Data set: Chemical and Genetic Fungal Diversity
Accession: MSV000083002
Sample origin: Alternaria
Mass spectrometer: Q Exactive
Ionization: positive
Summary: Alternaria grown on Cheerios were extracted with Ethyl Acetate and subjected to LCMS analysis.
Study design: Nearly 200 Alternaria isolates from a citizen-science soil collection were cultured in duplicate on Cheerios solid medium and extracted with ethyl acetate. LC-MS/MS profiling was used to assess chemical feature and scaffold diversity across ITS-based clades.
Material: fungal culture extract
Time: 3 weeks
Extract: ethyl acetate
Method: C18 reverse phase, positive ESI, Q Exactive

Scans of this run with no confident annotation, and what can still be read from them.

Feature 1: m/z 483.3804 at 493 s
#1 [69.070:0.014] (C5H9+)
#2 [81.070:0.013] (C6H9+)
#3 [109.101:0.011] (C8H13+)
#4 [154.049:0.013]
#5 [181.122:0.024] (C11H17O2+)
#6 [198.112:0.031]
#7 [205.083:0.028] (C10H14NaO3+)
#8 [208.132:0.010]
#9 [236.128:0.032]
#10 [283.263:0.021] (C18H35O2+)
#11 [287.053:0.015]
#12 [357.238:0.012]
#13 [453.370:0.027] (C29H50NaO2+ (CH2O lost))
#14 [483.379:1.000] (precursor)
Interpretation: Tentative composition C30H52NaO3+. This scan alone may not settle the call.
Structure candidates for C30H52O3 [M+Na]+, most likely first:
- Protopanaxadiol, CC(C)=CCCC(C)(O)C1CCC2(C)C1C(O)CC1C3(C)CCC(O)C(C)(C)C3CCC12C: 0.29
- Panaxadiol, CC1(C)CCCC(C)(C2CCC3(C)C2C(O)CC2C4(C)CCC(O)C(C)(C)C4CCC23C)O1: 0.03
- other: 0.68

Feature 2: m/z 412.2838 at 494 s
#1 [143.085:0.090] (C11H11+)
#2 [170.117:0.171] (C9H16NO2+)
#3 [182.117:0.698] (C10H16NO2+)
#4 [196.096:0.108] (C10H14NO3+)
#5 [196.133:0.075] (C11H18NO2+)
#6 [213.163:0.139] (C16H21+)
#7 [214.107:1.000]
#8 [217.195:0.076] (C16H25+)
#9 [224.164:0.065] (C13H22NO2+)
#10 [225.163:0.104] (C17H21+)
#11 [231.174:0.086] (C16H23O+)
#12 [384.289:0.076] (C25H38NO2+ (CO lost))
#13 [394.273:0.233] (C26H36NO2+ (H2O lost))
#14 [412.284:0.513] (precursor)
Interpretation: Ion formula C26H38NO3+; adduct and structure open.

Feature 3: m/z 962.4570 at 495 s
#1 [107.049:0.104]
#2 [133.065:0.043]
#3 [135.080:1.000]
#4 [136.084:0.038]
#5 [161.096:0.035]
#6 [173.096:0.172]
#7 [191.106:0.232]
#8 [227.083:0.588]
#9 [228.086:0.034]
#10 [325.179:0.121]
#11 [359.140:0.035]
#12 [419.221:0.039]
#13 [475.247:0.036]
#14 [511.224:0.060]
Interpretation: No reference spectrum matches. No formula scored well. By mass alone: 135.080 C9H11O+, 107.049 C7H7O+.
